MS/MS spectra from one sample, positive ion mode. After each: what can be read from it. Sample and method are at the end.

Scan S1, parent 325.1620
strong (>30%): 325.162 [C15H26NaO6+ precursor]
medium (5-30%): 307.151 [C15H24NaO5+ (H2O lost)]
weak (<5%): 309.173 309.138 308.160 307.120 281.140 279.025 267.123 191.083 181.052 151.040 [C8H7O3+ (C7H19NaO3 lost)] 123.082 121.066 109.066 [C7H9O+] 95.087 [C7H11+] 95.050 [C6H7O+] 87.045
Tentative composition C15H26NaO6+. This scan alone may not settle the call. RT 124 s.

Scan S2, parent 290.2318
strong (>30%): 209.153 [C13H21O2+ (C2H11NO2 lost)] 153.091 [C9H13O2+ (C6H19NO2 lost)] 127.075 [C7H11O2+ (C8H21NO2 lost)]
medium (5-30%): 227.168 210.157 191.146 173.132 [C13H17+ (C2H15NO4 lost)] 151.114 147.046 139.039 133.101 [C10H13+ (C5H19NO4 lost)] 128.080 123.044 [C7H7O2+ (C8H25NO2 lost)] 109.102 [C8H13+ (C7H19NO4 lost)] 99.082 99.044 [C5H7O2+ (C10H25NO2 lost)] 93.070 [C7H9+ (C8H23NO4 lost)] 83.050 [C5H7O+]
Tentative composition C15H32NO4+. This scan alone may not settle the call. RT 136 s.

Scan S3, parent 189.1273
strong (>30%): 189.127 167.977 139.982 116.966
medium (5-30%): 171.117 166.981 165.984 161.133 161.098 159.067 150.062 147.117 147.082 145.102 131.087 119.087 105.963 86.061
Composition C13H17O+; not identified further. This scan alone may not settle the call. Much of the strong signal is not assigned to this ion. RT 123 s.

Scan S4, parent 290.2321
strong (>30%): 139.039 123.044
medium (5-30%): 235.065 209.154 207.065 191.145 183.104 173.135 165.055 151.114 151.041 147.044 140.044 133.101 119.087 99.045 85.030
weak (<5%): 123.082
Tentative composition C15H32NO4+. This scan alone may not settle the call. RT 130 s.

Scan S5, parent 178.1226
strong (>30%): 178.122 [C11H16NO+ precursor] 119.049 [C8H7O+ (C3H9N lost)]
medium (5-30%): 174.985 151.077 147.044 137.061 133.101 [C10H13+ (CH3NO lost)] 119.087 91.055 [C7H7+ (C4H9NO lost)]
weak (<5%): 161.096 [C11H13O+ (NH3 lost)] 161.060 137.098 120.054 109.066 105.071 95.087 95.051 93.071
Composition C11H16NO+; not identified further. This scan alone may not settle the call. RT 122 s.

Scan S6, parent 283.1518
strong (>30%): 283.151 [C13H24NaO5+ precursor]
medium (5-30%): 265.141 [C13H22NaO4+ (H2O lost)]
weak (<5%): 266.145 265.115 251.086 247.133 225.110 [C10H18NaO4+ (C3H6O lost)] 207.102 205.125 199.114 189.091 183.104 165.091 [C10H13O2+ (C3H11NaO3 lost)] 123.082 109.065 [C7H9O+ (C6H15NaO4 lost)] 99.082 99.044 [C5H7O2+ (C8H17NaO3 lost)] 95.050 [C6H7O+ (C7H17NaO4 lost)]
C13H24NaO5+; most likely C13H24O5 as [M+Na]+. No structure assigned. This scan alone may not settle the call. RT 134 s.

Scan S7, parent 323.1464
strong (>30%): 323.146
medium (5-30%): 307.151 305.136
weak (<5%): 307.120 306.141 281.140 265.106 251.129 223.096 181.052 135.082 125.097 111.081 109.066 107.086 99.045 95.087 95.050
C15H24NaO6+; most likely C15H24O6 as [M+Na]+. No structure assigned. RT 128 s.

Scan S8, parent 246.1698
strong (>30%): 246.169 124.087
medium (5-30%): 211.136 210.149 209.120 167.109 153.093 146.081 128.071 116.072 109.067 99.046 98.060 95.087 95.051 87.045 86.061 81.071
Tentative composition C12H24NO4+. RT 121 s.

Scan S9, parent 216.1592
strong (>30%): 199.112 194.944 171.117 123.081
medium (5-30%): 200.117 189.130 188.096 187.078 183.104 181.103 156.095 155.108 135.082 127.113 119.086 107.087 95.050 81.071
Composition C11H22NO3+; not identified further. This scan alone may not settle the call. Much of the strong signal is not assigned to this ion. RT 130 s.

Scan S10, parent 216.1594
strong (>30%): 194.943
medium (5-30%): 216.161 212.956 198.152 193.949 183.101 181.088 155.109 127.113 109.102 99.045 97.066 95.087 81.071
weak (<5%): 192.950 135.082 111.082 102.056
C11H22NO3+; most likely C11H18O3 as [M+NH4]+. No structure assigned. Much of the strong signal is not assigned to this ion. RT 125 s.

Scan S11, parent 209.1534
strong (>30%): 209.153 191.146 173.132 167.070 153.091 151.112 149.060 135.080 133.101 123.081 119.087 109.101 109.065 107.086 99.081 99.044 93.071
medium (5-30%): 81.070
Losses from the precursor: 2 H2O to 173.132, C4H8 to 153.091. Low-mass fragments fit 151.112 C10H15O+, 135.080 C9H11O+, 133.101 C10H13+, 109.101 C8H13+, 109.065 C7H9O+, 107.086 C8H11+, 99.081 C6H11O+, 99.044 C5H7O2+, 81.070 C6H9+. RT 137 s.

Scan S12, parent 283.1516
strong (>30%): 283.151 [C13H24NaO5+ precursor]
medium (5-30%): 265.141 [C13H22NaO4+ (H2O lost)]
weak (<5%): 266.144 247.132 225.110 [C10H18NaO4+ (C3H6O lost)] 209.117 205.122 183.102 [C10H15O3+ (C3H9NaO2 lost)] 165.090 149.096 123.081 109.065 99.045 [C5H7O2+ (C8H17NaO3 lost)] 95.086 95.050
C13H24NaO5+; most likely C13H24O5 as [M+Na]+. No structure assigned. RT 122 s.

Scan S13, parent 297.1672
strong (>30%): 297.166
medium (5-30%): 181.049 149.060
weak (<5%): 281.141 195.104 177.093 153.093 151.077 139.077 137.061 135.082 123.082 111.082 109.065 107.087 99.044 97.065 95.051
Low-mass fragments fit 99.044 C5H7O2+, 97.065 C6H9O+. RT 135 s.

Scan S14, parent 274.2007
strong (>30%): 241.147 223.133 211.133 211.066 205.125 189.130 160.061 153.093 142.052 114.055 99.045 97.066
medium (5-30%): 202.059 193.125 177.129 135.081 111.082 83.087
Tentative composition C14H28NO4+. Much of the strong signal is not assigned to this ion. RT 132 s.

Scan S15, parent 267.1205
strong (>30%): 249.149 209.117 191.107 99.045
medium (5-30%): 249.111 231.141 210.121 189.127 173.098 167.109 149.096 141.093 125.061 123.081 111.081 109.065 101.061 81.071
Losses from the precursor: H2O to 249.111. Low-mass fragments fit 111.081 C7H11O+, 109.065 C7H9O+, 99.045 C5H7O2+. RT 121 s.

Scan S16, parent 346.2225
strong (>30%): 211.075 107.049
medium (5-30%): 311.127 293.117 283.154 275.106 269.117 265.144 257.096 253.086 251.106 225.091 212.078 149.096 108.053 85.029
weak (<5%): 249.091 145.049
Tentative composition C17H32NO6+. This spectrum alone may not be enough to confirm it. Much of the strong signal is not assigned to this ion. RT 133 s.

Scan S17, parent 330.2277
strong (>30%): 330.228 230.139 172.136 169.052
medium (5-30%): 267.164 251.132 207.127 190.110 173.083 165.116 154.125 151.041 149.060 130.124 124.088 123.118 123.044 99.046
Tentative composition C17H32NO5+. This scan alone may not settle the call. RT 124 s.

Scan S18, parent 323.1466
strong (>30%): 323.146 [C15H24NaO6+ precursor]
medium (5-30%): 307.152 305.136 [C15H22NaO5+ (H2O lost)]
weak (<5%): 306.144 [C15H23NaO5+•] 267.123 [C14H19O5+ (CH5NaO lost)] 265.108 251.129 [C14H19O4+ (CH5NaO2 lost)] 181.050 [C9H9O4+ (C6H15NaO2 lost)] 179.071 [C10H11O3+ (C5H13NaO3 lost)] 167.069 [C7H12NaO3+ (C8H12O3 lost)] 163.113 153.093 123.081 111.082 109.066 99.046 95.050 85.029 [C4H5O2+]
C15H24NaO6+; most likely C15H24O6 as [M+Na]+. No structure assigned. RT 134 s.

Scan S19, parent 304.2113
strong (>30%): 243.163 241.143 [C13H21O4+ (C2H9NO lost)] 225.148 [C13H21O3+ (C2H9NO2 lost)] 223.133 [C13H19O3+ (C2H11NO2 lost)] 207.138 [C13H19O2+ (C2H11NO3 lost)] 143.107 [C8H15O2+ (C7H15NO3 lost)] 139.039 [C7H7O3+ (C8H23NO2 lost)] 137.060 [C8H9O2+ (C7H21NO3 lost)] 99.045 [C5H7O2+]
medium (5-30%): 304.213 [C15H30NO5+ precursor] 259.154 [C13H23O5+ (C2H7N lost)] 205.122 [C13H17O2+ (C2H13NO3 lost)] 181.050 149.096 [C10H13O+ (C5H17NO4 lost)] 141.091 [C8H13O2+ (C7H17NO3 lost)] 125.096 123.081 101.060 [C5H9O2+]
Tentative composition C15H30NO5+. This scan alone may not settle the call. RT 133 s.
Structure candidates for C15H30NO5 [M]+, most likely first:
C[N+](C)(CCO)CCOC(=O)CCCCCCCC(=O)O (in silico) 11%
not listed 89%

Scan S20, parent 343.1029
strong (>30%): 181.049 [C9H9O4+ (C6H10O5 lost)]
medium (5-30%): 325.091 [C15H17O8+ (H2O lost)] 182.055 140.047 81.034 [C5H5O+]
weak (<5%): 199.063 163.078 155.070 [C8H11O3+ (C7H8O6 lost)] 109.030 105.035 99.045 85.030
Tentatively COc1cc(C(=O)OCC2OC(O)C(O)C(O)C2O)cc(OC)c1O or a related isomer (C15H20O10, [M+H-H2O]+). This scan alone may not settle the call. RT 125 s.
Structure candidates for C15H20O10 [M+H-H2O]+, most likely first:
COc1cc(C(=O)OCC2OC(O)C(O)C(O)C2O)cc(OC)c1O 34%
Benzoic acid + 1O, 2MeO, O-Hex, COc1cc(C(=O)OC2OC(CO)C(O)C(O)C2O)cc(OC)c1O 5%
not listed 61%

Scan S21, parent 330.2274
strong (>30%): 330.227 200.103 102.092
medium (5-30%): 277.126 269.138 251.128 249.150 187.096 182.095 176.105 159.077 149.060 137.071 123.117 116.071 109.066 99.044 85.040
Composition C17H32NO5+; not identified further. This scan alone may not settle the call. RT 137 s.

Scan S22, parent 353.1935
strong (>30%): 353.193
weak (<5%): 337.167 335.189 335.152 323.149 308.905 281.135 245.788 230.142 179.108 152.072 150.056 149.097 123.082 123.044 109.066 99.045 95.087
Low-mass fragments fit 149.097 C10H13O+. RT 133 s.

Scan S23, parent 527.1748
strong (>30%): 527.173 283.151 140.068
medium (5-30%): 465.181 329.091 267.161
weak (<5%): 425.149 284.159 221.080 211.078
C22H32NaO13+; most likely C22H32O13 as [M+Na]+. No structure assigned. RT 124 s.

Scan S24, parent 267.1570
strong (>30%): 267.156 [C13H24NaO4+ precursor]
medium (5-30%): 209.116 [C10H18NaO3+ (C3H6O lost)]
weak (<5%): 249.148 249.113 231.138 210.120 193.086 191.109 178.065 173.096 167.107 [C10H15O2+ (C3H9NaO2 lost)] 161.060 149.098 125.060 [C7H9O2+ (C6H15NaO2 lost)] 123.081 109.065 [C7H9O+ (C6H15NaO3 lost)] 99.044 [C5H7O2+ (C8H17NaO2 lost)] 95.050 [C6H7O+ (C7H17NaO3 lost)]
Tentative composition C13H24NaO4+. This spectrum alone may not be enough to confirm it. RT 125 s.

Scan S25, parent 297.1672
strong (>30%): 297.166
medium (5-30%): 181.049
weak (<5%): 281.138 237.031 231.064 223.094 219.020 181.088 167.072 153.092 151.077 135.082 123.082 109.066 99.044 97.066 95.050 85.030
Low-mass fragments fit 99.044 C5H7O2+, 95.050 C6H7O+. RT 129 s.

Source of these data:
Source given for the study: drinking fountain
Instrument: Q Exactive
Preparation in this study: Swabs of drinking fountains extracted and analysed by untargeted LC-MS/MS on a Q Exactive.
Setting: public drinking fountain
Material: drinking fountain swab
Data set: Wide MS Course Human Habitat Group 5
Tags: Metabolomics, Meta-metabolimcs
